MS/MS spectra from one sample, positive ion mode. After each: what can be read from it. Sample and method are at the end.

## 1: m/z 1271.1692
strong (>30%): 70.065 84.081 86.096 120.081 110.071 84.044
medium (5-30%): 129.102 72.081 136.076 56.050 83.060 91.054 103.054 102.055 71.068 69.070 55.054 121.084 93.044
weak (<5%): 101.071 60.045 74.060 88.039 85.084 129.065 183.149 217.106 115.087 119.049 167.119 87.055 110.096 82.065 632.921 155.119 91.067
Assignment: By mass alone: 136.076 C8H10NO+, 129.102 C6H13N2O+, 120.081 C8H10N+, 110.071 C5H8N3+, 103.054 C8H7+, 102.055 C4H8NO2+, 93.044 C5H5N2+, 91.054 C7H7+, 86.096 C5H12N+, 84.081 C5H10N+, 84.044 C4H6NO+, 83.060 C4H7N2+, 72.081 C4H10N+, 70.065 C4H8N+, 69.070 C5H9+, 56.050 C3H6N+, 55.054 C4H7+. Retention 4.9 min.

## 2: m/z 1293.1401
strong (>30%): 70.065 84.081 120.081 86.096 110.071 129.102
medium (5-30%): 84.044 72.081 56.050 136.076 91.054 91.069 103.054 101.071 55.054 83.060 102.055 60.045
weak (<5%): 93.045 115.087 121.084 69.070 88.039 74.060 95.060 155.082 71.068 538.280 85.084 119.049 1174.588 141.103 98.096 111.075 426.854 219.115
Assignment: By mass alone: 136.076 C8H10NO+, 129.102 C6H13N2O+, 120.081 C8H10N+, 110.071 C5H8N3+, 103.054 C8H7+, 102.055 C4H8NO2+, 101.071 C4H9N2O+, 91.054 C7H7+, 86.096 C5H12N+, 84.081 C5H10N+, 84.044 C4H6NO+, 83.060 C4H7N2+, 72.081 C4H10N+, 70.065 C4H8N+, 60.045 C2H6NO+, 56.050 C3H6N+, 55.054 C4H7+. Retention 4.9 min.

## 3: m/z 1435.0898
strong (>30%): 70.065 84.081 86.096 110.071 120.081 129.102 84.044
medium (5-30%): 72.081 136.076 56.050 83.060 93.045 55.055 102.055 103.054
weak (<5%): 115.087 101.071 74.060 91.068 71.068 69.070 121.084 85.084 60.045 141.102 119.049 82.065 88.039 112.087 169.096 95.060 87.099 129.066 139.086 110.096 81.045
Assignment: By mass alone: 136.076 C8H10NO+, 129.102 C6H13N2O+, 120.081 C8H10N+, 110.071 C5H8N3+, 103.054 C8H7+, 102.055 C4H8NO2+, 93.045 C5H5N2+, 86.096 C5H12N+, 84.081 C5H10N+, 84.044 C4H6NO+, 83.060 C4H7N2+, 72.081 C4H10N+, 70.065 C4H8N+, 56.050 C3H6N+, 55.055 C4H7+. Retention 4.9 min.

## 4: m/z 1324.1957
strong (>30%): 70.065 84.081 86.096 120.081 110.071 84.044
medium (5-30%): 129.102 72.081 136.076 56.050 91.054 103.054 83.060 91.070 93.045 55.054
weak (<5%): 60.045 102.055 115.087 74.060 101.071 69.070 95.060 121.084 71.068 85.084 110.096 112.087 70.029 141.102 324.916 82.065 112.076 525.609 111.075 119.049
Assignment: By mass alone: 136.076 C8H10NO+, 129.102 C6H13N2O+, 120.081 C8H10N+, 110.071 C5H8N3+, 103.054 C8H7+, 93.045 C5H5N2+, 91.054 C7H7+, 86.096 C5H12N+, 84.081 C5H10N+, 84.044 C4H6NO+, 83.060 C4H7N2+, 72.081 C4H10N+, 70.065 C4H8N+, 56.050 C3H6N+, 55.054 C4H7+. Retention 4.9 min.

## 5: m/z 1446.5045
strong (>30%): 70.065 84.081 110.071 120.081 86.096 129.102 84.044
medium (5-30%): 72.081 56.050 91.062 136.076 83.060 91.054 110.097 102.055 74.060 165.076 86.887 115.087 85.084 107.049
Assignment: By mass alone: 165.076 C6H13O5+, 136.076 C8H10NO+, 129.102 C6H13N2O+, 120.081 C8H10N+, 115.087 C5H11N2O+, 110.097 C7H12N+, 110.071 C5H8N3+, 107.049 C7H7O+, 102.055 C4H8NO2+, 91.054 C7H7+, 86.096 C5H12N+, 84.081 C5H10N+, 84.044 C4H6NO+, 83.060 C4H7N2+, 74.060 C3H8NO+, 72.081 C4H10N+, 70.065 C4H8N+, 56.050 C3H6N+. Retention 4.9 min.

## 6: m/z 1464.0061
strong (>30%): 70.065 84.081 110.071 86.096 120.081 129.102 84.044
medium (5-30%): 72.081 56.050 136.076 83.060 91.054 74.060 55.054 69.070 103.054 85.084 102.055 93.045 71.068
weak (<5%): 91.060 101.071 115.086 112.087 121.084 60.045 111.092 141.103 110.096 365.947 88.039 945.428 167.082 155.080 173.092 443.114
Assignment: By mass alone: 136.076 C8H10NO+, 129.102 C6H13N2O+, 120.081 C8H10N+, 110.071 C5H8N3+, 103.054 C8H7+, 102.055 C4H8NO2+, 93.045 C5H5N2+, 91.054 C7H7+, 86.096 C5H12N+, 84.081 C5H10N+, 84.044 C4H6NO+, 83.060 C4H7N2+, 74.060 C3H8NO+, 72.081 C4H10N+, 70.065 C4H8N+, 69.070 C5H9+, 56.050 C3H6N+, 55.054 C4H7+. Retention 4.9 min.

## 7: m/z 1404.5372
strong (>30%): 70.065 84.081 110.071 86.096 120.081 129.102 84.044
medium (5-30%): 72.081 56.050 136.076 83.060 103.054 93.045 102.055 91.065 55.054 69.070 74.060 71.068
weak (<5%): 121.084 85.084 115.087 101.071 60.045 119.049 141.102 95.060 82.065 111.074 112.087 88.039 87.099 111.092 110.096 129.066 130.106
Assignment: By mass alone: 136.076 C8H10NO+, 129.102 C6H13N2O+, 120.081 C8H10N+, 110.071 C5H8N3+, 103.054 C8H7+, 102.055 C4H8NO2+, 93.045 C5H5N2+, 86.096 C5H12N+, 84.081 C5H10N+, 84.044 C4H6NO+, 83.060 C4H7N2+, 74.060 C3H8NO+, 72.081 C4H10N+, 70.065 C4H8N+, 69.070 C5H9+, 56.050 C3H6N+, 55.054 C4H7+. Retention 4.9 min.

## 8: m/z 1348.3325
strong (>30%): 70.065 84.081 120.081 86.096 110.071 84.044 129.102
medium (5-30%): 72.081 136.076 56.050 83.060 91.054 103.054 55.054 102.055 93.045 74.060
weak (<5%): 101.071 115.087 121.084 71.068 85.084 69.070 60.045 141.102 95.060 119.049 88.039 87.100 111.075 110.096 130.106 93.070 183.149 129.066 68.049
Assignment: By mass alone: 136.076 C8H10NO+, 129.102 C6H13N2O+, 120.081 C8H10N+, 110.071 C5H8N3+, 103.054 C8H7+, 102.055 C4H8NO2+, 93.045 C5H5N2+, 91.054 C7H7+, 86.096 C5H12N+, 84.081 C5H10N+, 84.044 C4H6NO+, 83.060 C4H7N2+, 74.060 C3H8NO+, 72.081 C4H10N+, 70.065 C4H8N+, 56.050 C3H6N+, 55.054 C4H7+. Retention 4.9 min.

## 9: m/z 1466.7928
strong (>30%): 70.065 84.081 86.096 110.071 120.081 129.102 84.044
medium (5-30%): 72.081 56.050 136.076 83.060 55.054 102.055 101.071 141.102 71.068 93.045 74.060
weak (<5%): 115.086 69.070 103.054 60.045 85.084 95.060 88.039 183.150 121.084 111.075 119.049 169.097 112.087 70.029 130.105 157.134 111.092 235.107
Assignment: By mass alone: 141.102 C7H13N2O+, 136.076 C8H10NO+, 129.102 C6H13N2O+, 120.081 C8H10N+, 110.071 C5H8N3+, 102.055 C4H8NO2+, 101.071 C4H9N2O+, 93.045 C5H5N2+, 86.096 C5H12N+, 84.081 C5H10N+, 84.044 C4H6NO+, 83.060 C4H7N2+, 74.060 C3H8NO+, 72.081 C4H10N+, 70.065 C4H8N+, 56.050 C3H6N+, 55.054 C4H7+. Retention 4.9 min.

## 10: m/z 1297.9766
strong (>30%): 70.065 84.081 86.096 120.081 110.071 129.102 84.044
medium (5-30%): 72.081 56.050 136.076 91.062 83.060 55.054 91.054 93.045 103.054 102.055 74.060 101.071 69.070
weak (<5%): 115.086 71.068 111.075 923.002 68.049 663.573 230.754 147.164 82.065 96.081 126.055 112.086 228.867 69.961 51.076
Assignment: By mass alone: 136.076 C8H10NO+, 129.102 C6H13N2O+, 120.081 C8H10N+, 110.071 C5H8N3+, 103.054 C8H7+, 102.055 C4H8NO2+, 101.071 C4H9N2O+, 93.045 C5H5N2+, 91.054 C7H7+, 86.096 C5H12N+, 84.081 C5H10N+, 84.044 C4H6NO+, 83.060 C4H7N2+, 74.060 C3H8NO+, 72.081 C4H10N+, 70.065 C4H8N+, 69.070 C5H9+, 56.050 C3H6N+, 55.054 C4H7+. Retention 4.9 min.

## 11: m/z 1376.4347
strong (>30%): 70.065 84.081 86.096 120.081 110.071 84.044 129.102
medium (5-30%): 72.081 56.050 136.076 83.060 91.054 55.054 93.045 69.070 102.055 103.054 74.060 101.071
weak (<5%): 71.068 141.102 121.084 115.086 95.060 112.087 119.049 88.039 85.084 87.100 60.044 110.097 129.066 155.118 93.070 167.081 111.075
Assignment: By mass alone: 136.076 C8H10NO+, 129.102 C6H13N2O+, 120.081 C8H10N+, 110.071 C5H8N3+, 103.054 C8H7+, 102.055 C4H8NO2+, 101.071 C4H9N2O+, 93.045 C5H5N2+, 91.054 C7H7+, 86.096 C5H12N+, 84.081 C5H10N+, 84.044 C4H6NO+, 83.060 C4H7N2+, 74.060 C3H8NO+, 72.081 C4H10N+, 70.065 C4H8N+, 69.070 C5H9+, 56.050 C3H6N+, 55.054 C4H7+. Retention 4.9 min.

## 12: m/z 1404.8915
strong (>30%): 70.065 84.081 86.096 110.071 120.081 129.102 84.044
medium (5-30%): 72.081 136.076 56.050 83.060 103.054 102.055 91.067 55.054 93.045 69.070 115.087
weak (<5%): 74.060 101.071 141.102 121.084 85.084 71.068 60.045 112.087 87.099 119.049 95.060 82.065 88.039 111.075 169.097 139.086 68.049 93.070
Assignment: By mass alone: 136.076 C8H10NO+, 129.102 C6H13N2O+, 120.081 C8H10N+, 115.087 C5H11N2O+, 110.071 C5H8N3+, 103.054 C8H7+, 102.055 C4H8NO2+, 93.045 C5H5N2+, 86.096 C5H12N+, 84.081 C5H10N+, 84.044 C4H6NO+, 83.060 C4H7N2+, 72.081 C4H10N+, 70.065 C4H8N+, 69.070 C5H9+, 56.050 C3H6N+, 55.054 C4H7+. Retention 4.9 min.

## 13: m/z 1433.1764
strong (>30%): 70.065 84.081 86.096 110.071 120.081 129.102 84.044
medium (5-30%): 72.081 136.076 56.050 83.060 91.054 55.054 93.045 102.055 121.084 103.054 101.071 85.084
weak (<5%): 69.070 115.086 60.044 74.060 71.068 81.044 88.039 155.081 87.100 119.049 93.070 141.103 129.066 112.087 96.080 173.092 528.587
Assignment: By mass alone: 136.076 C8H10NO+, 129.102 C6H13N2O+, 120.081 C8H10N+, 110.071 C5H8N3+, 103.054 C8H7+, 102.055 C4H8NO2+, 101.071 C4H9N2O+, 93.045 C5H5N2+, 91.054 C7H7+, 86.096 C5H12N+, 84.081 C5H10N+, 84.044 C4H6NO+, 83.060 C4H7N2+, 72.081 C4H10N+, 70.065 C4H8N+, 56.050 C3H6N+, 55.054 C4H7+. Retention 4.9 min.

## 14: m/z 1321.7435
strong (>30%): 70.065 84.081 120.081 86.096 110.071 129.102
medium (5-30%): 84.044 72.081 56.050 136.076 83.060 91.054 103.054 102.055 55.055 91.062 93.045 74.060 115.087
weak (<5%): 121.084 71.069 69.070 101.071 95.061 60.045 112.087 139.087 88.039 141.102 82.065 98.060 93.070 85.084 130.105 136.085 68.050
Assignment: By mass alone: 136.076 C8H10NO+, 129.102 C6H13N2O+, 120.081 C8H10N+, 115.087 C5H11N2O+, 110.071 C5H8N3+, 103.054 C8H7+, 102.055 C4H8NO2+, 93.045 C5H5N2+, 91.054 C7H7+, 86.096 C5H12N+, 84.081 C5H10N+, 84.044 C4H6NO+, 83.060 C4H7N2+, 74.060 C3H8NO+, 72.081 C4H10N+, 70.065 C4H8N+, 56.050 C3H6N+, 55.055 C4H7+. Retention 4.9 min.

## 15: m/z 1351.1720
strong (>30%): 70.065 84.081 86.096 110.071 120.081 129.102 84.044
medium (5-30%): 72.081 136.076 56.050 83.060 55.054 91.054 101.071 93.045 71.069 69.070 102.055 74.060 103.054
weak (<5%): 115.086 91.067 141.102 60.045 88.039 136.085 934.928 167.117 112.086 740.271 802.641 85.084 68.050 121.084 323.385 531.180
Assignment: By mass alone: 136.076 C8H10NO+, 129.102 C6H13N2O+, 120.081 C8H10N+, 110.071 C5H8N3+, 103.054 C8H7+, 102.055 C4H8NO2+, 101.071 C4H9N2O+, 93.045 C5H5N2+, 91.054 C7H7+, 86.096 C5H12N+, 84.081 C5H10N+, 84.044 C4H6NO+, 83.060 C4H7N2+, 74.060 C3H8NO+, 72.081 C4H10N+, 70.065 C4H8N+, 69.070 C5H9+, 56.050 C3H6N+, 55.054 C4H7+. Retention 4.9 min.

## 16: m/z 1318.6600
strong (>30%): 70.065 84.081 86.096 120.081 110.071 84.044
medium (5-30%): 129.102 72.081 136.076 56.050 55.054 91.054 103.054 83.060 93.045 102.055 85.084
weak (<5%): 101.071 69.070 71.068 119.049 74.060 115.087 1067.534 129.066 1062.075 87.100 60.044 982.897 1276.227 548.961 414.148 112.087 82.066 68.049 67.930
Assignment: By mass alone: 136.076 C8H10NO+, 129.102 C6H13N2O+, 120.081 C8H10N+, 110.071 C5H8N3+, 103.054 C8H7+, 102.055 C4H8NO2+, 93.045 C5H5N2+, 91.054 C7H7+, 86.096 C5H12N+, 84.081 C5H10N+, 84.044 C4H6NO+, 83.060 C4H7N2+, 72.081 C4H10N+, 70.065 C4H8N+, 56.050 C3H6N+, 55.054 C4H7+. Retention 4.9 min.

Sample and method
Sample origin: Mus musculus
Acquired on: Q Exactive
Preparation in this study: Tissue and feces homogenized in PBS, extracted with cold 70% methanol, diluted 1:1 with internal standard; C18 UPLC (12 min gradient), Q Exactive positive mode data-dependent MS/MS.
Run details: genotype: wild type; extract: 70% methanol; material: kidney
Project: BAAT knockout mouse metabolome
